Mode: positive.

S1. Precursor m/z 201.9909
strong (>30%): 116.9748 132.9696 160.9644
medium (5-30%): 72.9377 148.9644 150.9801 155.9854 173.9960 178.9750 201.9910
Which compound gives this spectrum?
Reads as inorganic or metal-containing ion. Estimated probability 0.80. It comes off at 6.3 min.

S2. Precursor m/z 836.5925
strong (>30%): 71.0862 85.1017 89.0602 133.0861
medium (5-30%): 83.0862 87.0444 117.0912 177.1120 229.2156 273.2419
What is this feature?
C40H86NO16+; most likely C40H82O16 as [M+NH4]+. No structure assigned. Likely class: Organooxygen compounds. Estimated probability 0.89. It comes off at 6.3 min.
Possible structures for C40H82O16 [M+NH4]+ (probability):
0.48 CCCCCCCCCCOCCOCCOCCOCCOCCOCCOCCOCCOCCOCCOCCOCCOCCOCCOCCO
0.52 not listed
Annotated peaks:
m/z 273.2419 C16H33O3+
m/z 229.2156 C14H29O2+
m/z 177.1120 C8H17O4+
m/z 133.0861 C6H13O3+
m/z 117.0912 C6H13O2+
m/z 89.0602 C4H9O2+
m/z 87.0444 C4H7O2+
m/z 85.1017 C6H13+
m/z 83.0862 C6H11+
m/z 71.0862 C5H11+

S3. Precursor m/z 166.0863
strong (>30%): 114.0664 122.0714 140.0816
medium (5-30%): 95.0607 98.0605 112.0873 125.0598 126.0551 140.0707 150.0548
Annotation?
Best ion formula, uncertain: C9H12NO2+. It comes off at 6.3 min.

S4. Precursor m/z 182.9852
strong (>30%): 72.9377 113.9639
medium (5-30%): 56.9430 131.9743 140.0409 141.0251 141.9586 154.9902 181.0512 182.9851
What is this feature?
Probably not a sample metabolite as such: iron adduct ion, FeC5H7N2O2+. Estimated probability 0.91. It comes off at 6.4 min.

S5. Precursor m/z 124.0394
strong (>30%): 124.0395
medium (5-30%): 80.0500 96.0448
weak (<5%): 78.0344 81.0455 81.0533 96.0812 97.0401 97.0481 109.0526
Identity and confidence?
Likely nicotinic acid, O=C(O)c1cccnc1 (C6H5NO2, [M+H]+). Likely class: Pyridines and derivatives. Estimated probability 0.87. It comes off at 6.4 min.
Possible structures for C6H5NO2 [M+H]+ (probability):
0.87 nicotinic acid, O=C(O)c1cccnc1
0.13 not listed
Annotated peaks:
m/z 124.0395 C6H6NO2+ (precursor)
m/z 96.0448 C5H6NO+ (CO lost)
m/z 80.0500 C5H6N+ (CO2 lost)
m/z 78.0344 C5H4N+ (CH2O2 lost)

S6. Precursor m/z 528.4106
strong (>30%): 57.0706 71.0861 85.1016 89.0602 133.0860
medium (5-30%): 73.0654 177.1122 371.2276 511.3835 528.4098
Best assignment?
[M+NH4]+ of C26H54O9; probably CCCCCCCCCCOCCOCCOCCOCCOCCOCCOCCOCCO or a near isomer. Likely class: Organooxygen compounds. Estimated probability 0.71. It comes off at 6.4 min.
Possible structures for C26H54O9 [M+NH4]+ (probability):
0.71 CCCCCCCCCCOCCOCCOCCOCCOCCOCCOCCOCCO
0.29 not listed
Annotated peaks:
m/z 528.4098 C26H58NO9+ (precursor)
m/z 511.3835 C26H55O9+ (NH3 lost)
m/z 371.2276 C16H35O9+
m/z 177.1122 C8H17O4+
m/z 133.0860 C6H13O3+
m/z 89.0602 C4H9O2+
m/z 85.1016 C6H13+
m/z 73.0654 C4H9O+
m/z 71.0861 C5H11+
m/z 57.0706 C4H9+

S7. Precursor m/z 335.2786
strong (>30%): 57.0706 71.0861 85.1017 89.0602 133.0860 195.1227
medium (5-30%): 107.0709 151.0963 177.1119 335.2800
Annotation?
Tentatively 2-[2-[2-(2-decoxyethoxy)ethoxy]ethoxy]ethanol, CCCCCCCCCCOCCOCCOCCOCCO or a related isomer (C18H38O5, [M+H]+). Likely class: Organooxygen compounds. Estimated probability 0.70. It comes off at 6.4 min.
Possible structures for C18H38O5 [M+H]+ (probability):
0.70 2-[2-[2-(2-decoxyethoxy)ethoxy]ethoxy]ethanol, CCCCCCCCCCOCCOCCOCCOCCO
0.30 not listed
Annotated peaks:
m/z 335.2800 C18H39O5+ (precursor)
m/z 195.1227 C8H19O5+
m/z 151.0963 C6H15O4+
m/z 107.0709 C4H11O3+
m/z 85.1017 C6H13+
m/z 71.0861 C5H11+
m/z 57.0706 C4H9+

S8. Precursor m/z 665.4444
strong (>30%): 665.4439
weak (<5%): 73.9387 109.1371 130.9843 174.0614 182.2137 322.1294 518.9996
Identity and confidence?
Ion formula C32H66NaO12+; adduct and structure open. Another ion of the same compound would help confirm this. It comes off at 6.5 min.

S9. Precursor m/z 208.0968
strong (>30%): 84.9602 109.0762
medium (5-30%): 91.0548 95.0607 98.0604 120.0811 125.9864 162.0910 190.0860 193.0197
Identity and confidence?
C11H14NO3+; most likely C11H13NO3 as [M+H]+. No structure assigned. It comes off at 6.5 min.

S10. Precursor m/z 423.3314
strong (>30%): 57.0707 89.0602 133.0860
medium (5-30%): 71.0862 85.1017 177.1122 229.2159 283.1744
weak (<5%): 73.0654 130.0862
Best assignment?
Tentatively CCCCCCCCCCOCCOCCOCCOCCOCCOCCO or a related isomer (C22H46O7, [M+H]+). Likely class: Organooxygen compounds. Estimated probability 0.60. It comes off at 6.5 min.
Possible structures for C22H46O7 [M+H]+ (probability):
0.60 CCCCCCCCCCOCCOCCOCCOCCOCCOCCO
0.40 not listed
Annotated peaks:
m/z 283.1744 C12H27O7+
m/z 229.2159 C14H29O2+
m/z 177.1122 C8H17O4+
m/z 133.0860 C6H13O3+
m/z 89.0602 C4H9O2+
m/z 85.1017 C6H13+
m/z 73.0654 C4H9O+
m/z 71.0862 C5H11+
m/z 57.0707 C4H9+

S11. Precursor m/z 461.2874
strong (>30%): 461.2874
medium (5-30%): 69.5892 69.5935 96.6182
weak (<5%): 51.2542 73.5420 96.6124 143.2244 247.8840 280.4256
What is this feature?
Ion formula C22H46KO7+; adduct and structure open. Another ion of the same compound would help confirm this. It comes off at 6.5 min.

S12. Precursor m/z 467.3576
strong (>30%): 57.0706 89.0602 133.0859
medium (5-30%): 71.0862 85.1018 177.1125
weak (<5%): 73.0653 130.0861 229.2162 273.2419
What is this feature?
Tentatively CCCCCCCCCCOCCOCCOCCOCCOCCOCCOCCO or a related isomer (C24H50O8, [M+H]+). Likely class: Organooxygen compounds. Estimated probability 0.56. It comes off at 6.5 min.
Possible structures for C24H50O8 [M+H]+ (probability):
0.56 CCCCCCCCCCOCCOCCOCCOCCOCCOCCOCCO
0.44 not listed
Annotated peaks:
m/z 273.2419 C16H33O3+
m/z 229.2162 C14H29O2+
m/z 177.1125 C8H17O4+
m/z 133.0859 C6H13O3+
m/z 89.0602 C4H9O2+
m/z 85.1018 C6H13+
m/z 73.0653 C4H9O+
m/z 71.0862 C5H11+
m/z 57.0706 C4H9+

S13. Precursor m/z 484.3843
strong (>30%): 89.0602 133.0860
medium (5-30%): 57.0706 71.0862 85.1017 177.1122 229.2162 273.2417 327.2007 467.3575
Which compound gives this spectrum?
Tentatively CCCCCCCCCCOCCOCCOCCOCCOCCOCCOCCO or a related isomer (C24H50O8, [M+NH4]+). Likely class: Organooxygen compounds. Estimated probability 0.68. It comes off at 6.5 min.
Possible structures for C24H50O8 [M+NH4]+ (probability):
0.68 CCCCCCCCCCOCCOCCOCCOCCOCCOCCOCCO
0.32 not listed
Annotated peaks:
m/z 467.3575 C24H51O8+ (NH3 lost)
m/z 327.2007 C14H31O8+
m/z 229.2162 C14H29O2+
m/z 177.1122 C8H17O4+
m/z 133.0860 C6H13O3+
m/z 89.0602 C4H9O2+
m/z 85.1017 C6H13+
m/z 71.0862 C5H11+
m/z 57.0706 C4H9+

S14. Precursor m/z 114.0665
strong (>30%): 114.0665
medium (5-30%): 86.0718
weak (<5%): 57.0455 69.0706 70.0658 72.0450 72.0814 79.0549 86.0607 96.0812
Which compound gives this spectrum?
Tentatively Creatinine, CN1CC(=O)NC1=N or a related isomer (C4H7N3O, [M+H]+). Estimated probability 0.51. It comes off at 6.6 min.
Possible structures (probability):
0.25 Creatinine, CN1CC(=O)NC1=N as [M+H]+
0.07 Creatine, CN(CC(=O)O)C(=N)N as [M+H-H2O]+
0.68 not listed
Annotated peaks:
m/z 114.0665 C4H8N3O+ (precursor)
m/z 86.0718 C3H8N3+ (CO lost)
m/z 72.0450 C3H6NO+ (CH2N2 lost)
m/z 57.0455 C2H5N2+ (C2H3NO lost)

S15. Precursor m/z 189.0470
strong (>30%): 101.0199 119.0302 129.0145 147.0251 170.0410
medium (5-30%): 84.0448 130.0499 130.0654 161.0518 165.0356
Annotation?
Neutral losses: CO to 161.0518. By mass alone: 130.0654 C9H8N+, 130.0499 C5H8NO3+. It comes off at 6.6 min.

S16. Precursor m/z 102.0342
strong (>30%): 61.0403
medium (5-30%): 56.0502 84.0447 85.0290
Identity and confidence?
Unassigned. It comes off at 6.7 min.

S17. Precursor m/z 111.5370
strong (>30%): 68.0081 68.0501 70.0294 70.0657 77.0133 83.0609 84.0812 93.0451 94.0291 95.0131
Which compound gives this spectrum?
No confident match or formula. It comes off at 6.7 min.

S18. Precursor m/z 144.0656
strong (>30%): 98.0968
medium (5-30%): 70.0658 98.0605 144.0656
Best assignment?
C6H10NO3+; most likely C6H9NO3 as [M+H]+. No structure assigned. Some main peaks are unassigned, so the spectrum may be mixed. It comes off at 6.7 min.

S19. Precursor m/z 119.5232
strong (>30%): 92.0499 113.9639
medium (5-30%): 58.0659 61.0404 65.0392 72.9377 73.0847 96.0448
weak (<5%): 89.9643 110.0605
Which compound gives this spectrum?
Unassigned. It comes off at 6.7 min.

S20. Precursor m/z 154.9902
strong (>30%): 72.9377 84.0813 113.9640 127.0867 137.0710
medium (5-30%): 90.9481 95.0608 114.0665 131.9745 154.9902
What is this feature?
Probably not a sample metabolite as such: iron adduct ion, FeC4H7N2O+. Estimated probability 0.90. It comes off at 6.7 min.

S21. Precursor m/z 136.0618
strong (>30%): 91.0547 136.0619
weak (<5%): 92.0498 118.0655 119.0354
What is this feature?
Ion formula C5H6N5+; adduct and structure open. It comes off at 6.7 min.

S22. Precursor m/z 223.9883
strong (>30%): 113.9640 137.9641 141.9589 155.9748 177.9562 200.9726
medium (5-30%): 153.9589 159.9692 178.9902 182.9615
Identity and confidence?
Reads as inorganic or metal-containing ion. Estimated probability 0.80. It comes off at 6.8 min.

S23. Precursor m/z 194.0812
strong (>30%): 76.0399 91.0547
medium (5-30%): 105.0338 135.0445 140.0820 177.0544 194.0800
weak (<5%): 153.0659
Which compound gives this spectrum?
Tentatively Phenylacetylglycine, O=C(O)CNC(=O)Cc1ccccc1 or a related isomer (C10H11NO3, [M+H]+). Estimated probability 0.52. It comes off at 6.8 min.
Possible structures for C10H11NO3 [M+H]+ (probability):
0.36 Phenylacetylglycine, O=C(O)CNC(=O)Cc1ccccc1
0.64 not listed
Annotated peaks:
m/z 194.0800 C10H12NO3+ (precursor)
m/z 177.0544 C10H9O3+ (NH3 lost)
m/z 135.0445 C8H7O2+ (C2H5NO lost)
m/z 105.0338 C7H5O+ (C3H7NO2 lost)
m/z 91.0547 C7H7+
m/z 76.0399 C2H6NO2+

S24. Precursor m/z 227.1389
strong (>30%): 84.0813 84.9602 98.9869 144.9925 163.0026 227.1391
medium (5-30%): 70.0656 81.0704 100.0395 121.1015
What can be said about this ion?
Best ion formula, uncertain: C11H19N2O3+. It comes off at 6.8 min.

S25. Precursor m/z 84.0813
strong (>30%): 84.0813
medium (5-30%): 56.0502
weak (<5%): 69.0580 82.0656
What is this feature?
C5H10N+; most likely C5H9N as [M+H]+. No structure assigned. Estimated probability 0.73. It comes off at 6.8 min.
Possible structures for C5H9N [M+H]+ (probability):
0.13 Pentanenitrile, CCCCC#N
0.04 N-ethylcyclopropen-1-amine, CCNC1=CC1
0.83 not listed
Annotated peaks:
m/z 84.0813 C5H10N+ (precursor)
m/z 56.0502 C3H6N+ (C2H4 lost)

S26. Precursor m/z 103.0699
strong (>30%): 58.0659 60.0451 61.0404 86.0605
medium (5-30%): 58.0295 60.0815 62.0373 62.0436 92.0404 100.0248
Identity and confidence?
No confident match or formula. It comes off at 6.8 min.

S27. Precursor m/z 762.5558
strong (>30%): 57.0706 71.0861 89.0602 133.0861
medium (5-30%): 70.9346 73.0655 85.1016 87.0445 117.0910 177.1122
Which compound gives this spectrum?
C37H80NO14+; most likely C37H76O14 as [M+NH4]+. No structure assigned. Likely class: Organooxygen compounds. Estimated probability 0.87. It comes off at 6.9 min.
Possible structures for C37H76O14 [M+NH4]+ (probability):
0.46 CCCCCCCCCCCOCCOCCOCCOCCOCCOCCOCCOCCOCCOCCOCCOCCOCCO
0.54 not listed
Annotated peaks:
m/z 177.1122 C8H17O4+
m/z 133.0861 C6H13O3+
m/z 117.0910 C6H13O2+
m/z 89.0602 C4H9O2+
m/z 87.0445 C4H7O2+
m/z 85.1016 C6H13+
m/z 73.0655 C4H9O+
m/z 71.0861 C5H11+
m/z 57.0706 C4H9+

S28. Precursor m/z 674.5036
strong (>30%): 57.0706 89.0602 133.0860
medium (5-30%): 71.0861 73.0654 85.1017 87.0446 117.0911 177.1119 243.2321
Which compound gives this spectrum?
Tentatively CCCCCCCCCCCOCCOCCOCCOCCOCCOCCOCCOCCOCCOCCOCCO or a related isomer (C33H68O12, [M+NH4]+). Likely class: Organooxygen compounds. Estimated probability 0.65. It comes off at 6.9 min.
Possible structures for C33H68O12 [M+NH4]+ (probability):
0.65 CCCCCCCCCCCOCCOCCOCCOCCOCCOCCOCCOCCOCCOCCOCCO
0.35 not listed
Annotated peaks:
m/z 243.2321 C15H31O2+
m/z 177.1119 C8H17O4+
m/z 133.0860 C6H13O3+
m/z 117.0911 C6H13O2+
m/z 89.0602 C4H9O2+
m/z 87.0446 C4H7O2+
m/z 85.1017 C6H13+
m/z 73.0654 C4H9O+
m/z 71.0861 C5H11+
m/z 57.0706 C4H9+

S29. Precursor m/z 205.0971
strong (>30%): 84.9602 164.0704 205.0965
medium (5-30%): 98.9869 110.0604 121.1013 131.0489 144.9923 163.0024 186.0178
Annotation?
Ion formula C11H13N2O2+; adduct and structure open. It comes off at 6.9 min.

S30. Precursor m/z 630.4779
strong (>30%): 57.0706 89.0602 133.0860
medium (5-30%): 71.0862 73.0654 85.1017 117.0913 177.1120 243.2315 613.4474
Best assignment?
Tentatively CCCCCCCCCCCOCCOCCOCCOCCOCCOCCOCCOCCOCCOCCO or a related isomer (C31H64O11, [M+NH4]+). Likely class: Organooxygen compounds. Estimated probability 0.60. It comes off at 6.9 min.
Possible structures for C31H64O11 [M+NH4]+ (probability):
0.60 CCCCCCCCCCCOCCOCCOCCOCCOCCOCCOCCOCCOCCOCCO
0.40 not listed
Annotated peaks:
m/z 243.2315 C15H31O2+
m/z 177.1120 C8H17O4+
m/z 133.0860 C6H13O3+
m/z 117.0913 C6H13O2+
m/z 89.0602 C4H9O2+
m/z 85.1017 C6H13+
m/z 73.0654 C4H9O+
m/z 71.0862 C5H11+
m/z 57.0706 C4H9+

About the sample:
Instrument: Q Exactive Plus
Preparation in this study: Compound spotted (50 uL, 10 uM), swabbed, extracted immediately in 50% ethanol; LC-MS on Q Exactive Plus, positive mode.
Sample: method: positive mode, Q Exactive Plus; material: carnitine standard; run type: standard
Data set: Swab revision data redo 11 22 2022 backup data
